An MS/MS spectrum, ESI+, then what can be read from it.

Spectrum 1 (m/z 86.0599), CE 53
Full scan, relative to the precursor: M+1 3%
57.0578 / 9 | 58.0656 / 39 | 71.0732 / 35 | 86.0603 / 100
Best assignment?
Likely formula C4H7NO ([M+H]+, ion C4H8NO+). (p = 0.82). RT = 1920 s.
Chance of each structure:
  2-Pyrrolidinone, OC1=NCCC1 as [M+H]+ (7%)
  1,1-dimethylaziridin-1-ium-2-one, C[N+]1(C)CC1=O as [M]+ (6%)
  1-(aziridin-1-yl)ethanone, CC(=O)N1CC1 as [M+H]+ (4%)
  Methacrylamide, C=C(C)C(N)=O as [M+H]+ (4%)
  1,3-dimethylaziridin-2-one, CC1C(=O)N1C as [M+H]+ (4%)
  not listed (75%)
Fragment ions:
  58.0656 C3H8N+ (loss of CO)
  86.0603 C4H8NO+ (precursor)

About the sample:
Organism or sample type: Rattus norvegicus
Mass spectrometer: Thermo Q Exactive Orbitrap
This injection: treatment: fluoxetine; health: control (group housed); dose: 15 mg/kg/day; time: 3 weeks treatment; material: serum; chromatography: HILIC; SeQuant ZIC-HILIC (150 x 2.1mm,5um)
Project: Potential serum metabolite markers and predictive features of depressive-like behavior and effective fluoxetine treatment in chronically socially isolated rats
